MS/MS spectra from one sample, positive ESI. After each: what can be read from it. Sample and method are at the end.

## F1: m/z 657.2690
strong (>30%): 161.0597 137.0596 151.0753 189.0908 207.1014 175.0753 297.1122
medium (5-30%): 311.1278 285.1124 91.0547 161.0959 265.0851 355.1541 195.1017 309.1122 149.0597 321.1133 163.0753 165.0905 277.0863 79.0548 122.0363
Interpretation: Ion formula probably C38H41O10+. CE 27.5.
Peaks: 355.1541 = C21H23O5+ | 321.1133 = C20H17O4+ | 311.1278 = C19H19O4+ | 309.1122 = C19H17O4+ | 297.1122 = C18H17O4+ | 285.1124 = C17H17O4+ | 277.0863 = C18H13O3+ | 265.0851 = C17H13O3+ | 207.1014 = C12H15O3+ | 195.1017 = C11H15O3+ | 189.0908 = C12H13O2+ | 175.0753 = C11H11O2+ | 165.0905 = C10H13O2+ | 163.0753 = C10H11O2+ | 161.0959 = C11H13O+ | 161.0597 = C10H9O2+ | 151.0753 = C9H11O2+ | 149.0597 = C9H9O2+ | 137.0596 = C8H9O2+ | 122.0363 = C7H6O2+• | 91.0547 = C7H7+ | 79.0548 = C6H7+

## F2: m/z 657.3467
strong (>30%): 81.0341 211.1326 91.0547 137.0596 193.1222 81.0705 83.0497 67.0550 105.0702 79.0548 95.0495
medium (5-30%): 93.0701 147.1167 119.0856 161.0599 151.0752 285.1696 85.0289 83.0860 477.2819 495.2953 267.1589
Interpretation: Ion C33H53O13+, likely [M+H]+ of C33H52O13; structure open. CE 27.5.
Peaks: 495.2953 = C27H43O8+ | 285.1696 = C15H25O5+ | 267.1589 = C15H23O4+ | 211.1326 = C12H19O3+ | 193.1222 = C12H17O2+ | 161.0599 = C10H9O2+ | 151.0752 = C9H11O2+ | 147.1167 = C11H15+ | 137.0596 = C8H9O2+ | 119.0856 = C9H11+ | 105.0702 = C8H9+ | 95.0495 = C6H7O+ | 93.0701 = C7H9+ | 91.0547 = C7H7+ | 85.0289 = C4H5O2+ | 83.0860 = C6H11+ | 83.0497 = C5H7O+ | 81.0705 = C6H9+ | 81.0341 = C5H5O+ | 79.0548 = C6H7+ | 67.0550 = C5H7+

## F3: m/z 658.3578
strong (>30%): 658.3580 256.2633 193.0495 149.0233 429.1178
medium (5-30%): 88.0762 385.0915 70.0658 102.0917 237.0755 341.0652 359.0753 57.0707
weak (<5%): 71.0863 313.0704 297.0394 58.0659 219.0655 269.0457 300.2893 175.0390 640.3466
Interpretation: Candidate ion formulas, none certain: C36H52NO10+ 0.85. If C36H52NO10+: main product ions: 429.1178 C22H21O9+, 385.0915 C20H17O8+, 359.0753 C18H15O8+, 341.0652 C18H13O7+, 313.0704 C17H13O6+, 297.0394 C16H9O6+, 256.2633 C16H34NO+, 237.0755 C12H13O5+, 193.0495 C10H9O4+, 149.0233 C8H5O3+, 102.0917 C5H12NO+, 88.0762 C4H10NO+, 71.0863 C5H11+, 70.0658 C4H8N+, 57.0707 C4H9+. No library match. CE 27.5.

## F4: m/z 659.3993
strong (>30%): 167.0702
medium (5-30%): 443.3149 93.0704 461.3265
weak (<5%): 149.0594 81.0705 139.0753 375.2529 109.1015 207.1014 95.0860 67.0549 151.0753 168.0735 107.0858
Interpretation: Ion C34H59O12+, likely [M+H]+ of C34H58O12; structure open. CE 27.5.
Peaks: 461.3265 = C28H45O5+ | 167.0702 = C9H11O3+ | 149.0594 = C9H9O2+ | 139.0753 = C8H11O2+ | 93.0704 = C7H9+ | 81.0705 = C6H9+

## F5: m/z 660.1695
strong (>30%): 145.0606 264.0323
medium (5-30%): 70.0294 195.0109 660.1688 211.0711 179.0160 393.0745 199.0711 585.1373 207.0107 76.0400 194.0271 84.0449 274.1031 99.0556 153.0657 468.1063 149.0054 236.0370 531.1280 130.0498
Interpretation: Ion C26H34N3O15S+, likely [M+H]+ of C26H33N3O15S; structure open. Likely class: Carboxylic acids and derivatives. CE 27.5.
Peaks: 660.1688 = C26H34N3O15S+ precursor | 585.1373 = C24H29N2O13S+ loss of C2H5NO2 | 531.1280 = C21H27N2O12S+ | 468.1063 = C19H22N3O9S+ | 393.0745 = C17H17N2O7S+ | 274.1031 = C10H16N3O6+ | 264.0323 = C12H10NO4S+ | 211.0711 = C9H11N2O4+ | 207.0107 = C10H7O3S+ | 199.0711 = C8H11N2O4+ | 195.0109 = C9H7O3S+ | 194.0271 = C9H8NO2S+ | 179.0160 = C9H7O2S+ | 153.0657 = C7H9N2O2+ | 149.0054 = C8H5OS+ | 145.0606 = C5H9N2O3+ | 130.0498 = C5H8NO3+ | 99.0556 = C4H7N2O+ | 84.0449 = C4H6NO+ | 76.0400 = C2H6NO2+ | 70.0294 = C3H4NO+

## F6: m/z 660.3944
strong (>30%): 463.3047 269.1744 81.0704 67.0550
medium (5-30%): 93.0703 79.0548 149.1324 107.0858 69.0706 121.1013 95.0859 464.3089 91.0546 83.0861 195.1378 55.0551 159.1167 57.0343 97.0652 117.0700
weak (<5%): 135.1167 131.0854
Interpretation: Ion C33H58NO12+, likely [M+NH4]+ of C33H54O12; structure open. CE 27.5.
Peaks: 463.3047 = C27H43O6+ | 269.1744 = C15H25O4+ | 195.1378 = C12H19O2+ | 159.1167 = C12H15+ | 149.1324 = C11H17+ | 135.1167 = C10H15+ | 131.0854 = C10H11+ | 121.1013 = C9H13+ | 117.0700 = C9H9+ | 107.0858 = C8H11+ | 97.0652 = C6H9O+ | 95.0859 = C7H11+ | 93.0703 = C7H9+ | 91.0546 = C7H7+ | 83.0861 = C6H11+ | 81.0704 = C6H9+ | 79.0548 = C6H7+ | 69.0706 = C5H9+ | 67.0550 = C5H7+ | 57.0343 = C3H5O+ | 55.0551 = C4H7+

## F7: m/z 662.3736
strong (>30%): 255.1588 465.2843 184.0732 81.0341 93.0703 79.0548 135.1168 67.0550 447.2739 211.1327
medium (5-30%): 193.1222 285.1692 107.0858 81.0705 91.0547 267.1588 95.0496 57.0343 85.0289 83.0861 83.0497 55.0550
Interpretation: Small ions: 135.1168 C10H15+, 107.0858 C8H11+, 95.0496 C6H7O+, 93.0703 C7H9+, 91.0547 C7H7+, 85.0289 C4H5O2+, 83.0861 C6H11+, 83.0497 C5H7O+, 81.0705 C6H9+, 81.0341 C5H5O+, 79.0548 C6H7+. Commonly read as 91.0547 (benzyl or tropylium), though other structures fit. Formula: undetermined. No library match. CE 27.5.

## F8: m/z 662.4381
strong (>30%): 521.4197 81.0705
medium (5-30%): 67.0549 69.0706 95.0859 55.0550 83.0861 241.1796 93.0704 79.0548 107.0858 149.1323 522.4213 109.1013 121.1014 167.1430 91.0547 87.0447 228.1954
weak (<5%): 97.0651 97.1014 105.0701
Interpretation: Ion formula probably C34H65NO9P+. CE 27.5.
Peaks: 521.4197 = C32H57O5+ | 241.1796 = C14H25O3+ | 228.1954 = C13H26NO2+ | 167.1430 = C11H19O+ | 149.1323 = C11H17+ | 121.1014 = C9H13+ | 109.1013 = C8H13+ | 107.0858 = C8H11+ | 97.1014 = C7H13+ | 97.0651 = C6H9O+ | 95.0859 = C7H11+ | 93.0704 = C7H9+ | 91.0547 = C7H7+ | 87.0447 = C4H7O2+ | 83.0861 = C6H11+ | 81.0705 = C6H9+ | 79.0548 = C6H7+ | 69.0706 = C5H9+ | 67.0549 = C5H7+ | 55.0550 = C4H7+

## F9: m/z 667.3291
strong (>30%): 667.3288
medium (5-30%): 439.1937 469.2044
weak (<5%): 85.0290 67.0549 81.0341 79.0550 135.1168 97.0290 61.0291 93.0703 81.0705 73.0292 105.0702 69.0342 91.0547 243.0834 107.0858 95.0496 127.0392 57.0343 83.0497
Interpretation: Ion formula probably C32H52NaO13+. CE 27.5.
Peaks: 667.3288 = C32H52NaO13+ precursor | 469.2044 = C21H34NaO10+ | 439.1937 = C20H32NaO9+ | 243.0834 = C9H16NaO6+ | 135.1168 = C10H15+ | 127.0392 = C6H7O3+ | 107.0858 = C8H11+ | 105.0702 = C8H9+ | 97.0290 = C5H5O2+ | 95.0496 = C6H7O+ | 93.0703 = C7H9+ | 91.0547 = C7H7+ | 85.0290 = C4H5O2+ | 83.0497 = C5H7O+ | 81.0705 = C6H9+ | 81.0341 = C5H5O+ | 79.0550 = C6H7+ | 73.0292 = C3H5O2+ | 69.0342 = C4H5O+ | 67.0549 = C5H7+ | 61.0291 = C2H5O2+ | 57.0343 = C3H5O+

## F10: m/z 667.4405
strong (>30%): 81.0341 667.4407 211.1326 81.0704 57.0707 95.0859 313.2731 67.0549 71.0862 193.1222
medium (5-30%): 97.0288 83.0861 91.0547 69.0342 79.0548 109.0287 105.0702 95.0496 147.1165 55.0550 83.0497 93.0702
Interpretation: Candidate ion formulas, none certain: C37H63O10+ 0.57. If right, neutral C37H62O10, [M+H]+. If C37H63O10+: main product ions: 313.2731 C19H37O3+, 211.1326 C12H19O3+, 193.1222 C12H17O2+, 147.1165 C11H15+, 109.0287 C6H5O2+, 105.0702 C8H9+, 97.0288 C5H5O2+, 95.0859 C7H11+, 95.0496 C6H7O+, 93.0702 C7H9+, 91.0547 C7H7+, 83.0861 C6H11+, 83.0497 C5H7O+, 81.0704 C6H9+, 81.0341 C5H5O+, 79.0548 C6H7+, 71.0862 C5H11+, 69.0342 C4H5O+, 67.0549 C5H7+, 57.0707 C4H9+, 55.0550 C4H7+. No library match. CE 27.5.

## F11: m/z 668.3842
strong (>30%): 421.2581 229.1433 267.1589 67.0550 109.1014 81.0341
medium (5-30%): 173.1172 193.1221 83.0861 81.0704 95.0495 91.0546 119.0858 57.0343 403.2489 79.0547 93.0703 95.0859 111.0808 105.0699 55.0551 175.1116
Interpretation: Ion C31H58NO14+, likely [M+NH4]+ of C31H54O14; structure open. CE 27.5.
Peaks: 267.1589 = C15H23O4+ | 229.1433 = C12H21O4+ | 193.1221 = C12H17O2+ | 175.1116 = C12H15O+ | 173.1172 = C9H17O3+ | 119.0858 = C9H11+ | 111.0808 = C7H11O+ | 109.1014 = C8H13+ | 105.0699 = C8H9+ | 95.0859 = C7H11+ | 95.0495 = C6H7O+ | 93.0703 = C7H9+ | 91.0546 = C7H7+ | 83.0861 = C6H11+ | 81.0704 = C6H9+ | 81.0341 = C5H5O+ | 79.0547 = C6H7+ | 67.0550 = C5H7+ | 57.0343 = C3H5O+ | 55.0551 = C4H7+

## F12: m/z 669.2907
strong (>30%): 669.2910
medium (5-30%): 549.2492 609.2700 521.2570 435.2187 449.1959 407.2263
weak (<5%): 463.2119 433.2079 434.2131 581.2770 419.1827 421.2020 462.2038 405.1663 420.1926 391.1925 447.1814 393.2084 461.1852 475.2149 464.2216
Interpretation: Ion formula probably C37H41N4O8+. CE 27.5.
Peaks: 669.2910 = C37H41N4O8+ precursor | 609.2700 = C35H37N4O6+ loss of C2H4O2 | 581.2770 = C34H37N4O5+ loss of C3H4O3 | 521.2570 = C34H35NO4+• | 464.2216 = C31H30NO3+ | 461.1852 = C30H25N2O3+ | 435.2187 = C28H27N4O+ | 434.2131 = C30H28NO2+ | 433.2079 = C21H29N4O6+ | 420.1926 = C24H26N3O4+ | 419.1827 = C21H27N2O7+ | 405.1663 = C20H25N2O7+ | 393.2084 = C26H25N4+ | 391.1925 = C26H23N4+

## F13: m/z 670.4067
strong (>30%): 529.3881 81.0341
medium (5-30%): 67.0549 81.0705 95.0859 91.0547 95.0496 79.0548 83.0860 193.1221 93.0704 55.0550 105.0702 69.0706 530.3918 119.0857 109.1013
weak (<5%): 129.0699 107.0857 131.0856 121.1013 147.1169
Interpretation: Mass differences fit C2H8NO4P to 529.3881. Small ions: 119.0857 C9H11+, 109.1013 C8H13+, 105.0702 C8H9+, 95.0859 C7H11+, 95.0496 C6H7O+, 93.0704 C7H9+, 91.0547 C7H7+, 83.0860 C6H11+, 81.0705 C6H9+, 81.0341 C5H5O+, 79.0548 C6H7+. Candidate ion formulas, none certain: C35H61NO9P+ 0.46. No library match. CE 27.5.

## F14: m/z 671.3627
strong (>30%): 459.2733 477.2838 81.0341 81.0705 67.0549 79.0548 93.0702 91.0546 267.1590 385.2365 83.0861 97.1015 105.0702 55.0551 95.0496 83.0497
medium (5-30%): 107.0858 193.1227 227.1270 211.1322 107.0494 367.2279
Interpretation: Ion C34H55O13+, likely [M+H]+ of C34H54O13; structure open. CE 27.5.
Peaks: 477.2838 = C27H41O7+ | 459.2733 = C27H39O6+ | 385.2365 = C24H33O4+ | 367.2279 = C24H31O3+ | 267.1590 = C15H23O4+ | 227.1270 = C12H19O4+ | 211.1322 = C12H19O3+ | 193.1227 = C12H17O2+ | 107.0858 = C8H11+ | 107.0494 = C7H7O+ | 105.0702 = C8H9+ | 97.1015 = C7H13+ | 95.0496 = C6H7O+ | 93.0702 = C7H9+ | 91.0546 = C7H7+ | 83.0861 = C6H11+ | 83.0497 = C5H7O+ | 81.0705 = C6H9+ | 81.0341 = C5H5O+ | 79.0548 = C6H7+ | 67.0549 = C5H7+ | 55.0551 = C4H7+

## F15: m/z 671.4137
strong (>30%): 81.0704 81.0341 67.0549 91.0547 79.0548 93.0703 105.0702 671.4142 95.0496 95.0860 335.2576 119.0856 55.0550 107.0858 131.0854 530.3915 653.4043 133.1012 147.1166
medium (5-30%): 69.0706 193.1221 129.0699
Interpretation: Mass differences fit H2O to 653.4043. Small ions: 147.1166 C11H15+, 133.1012 C10H13+, 131.0854 C10H11+, 129.0699 C10H9+, 119.0856 C9H11+, 107.0858 C8H11+, 105.0702 C8H9+, 95.0860 C7H11+, 95.0496 C6H7O+, 93.0703 C7H9+, 91.0547 C7H7+, 81.0704 C6H9+, 81.0341 C5H5O+. Commonly read as 91.0547 (benzyl or tropylium), though other structures fit. Formula: undetermined. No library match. CE 27.5.

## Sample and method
Source given for the study: Kadsura longipedunculata
Mass spectrometer: Q Exactive
Dataset: Reference metabolome of Kadsura longipedunculata, several tissues, redundant spectra removed
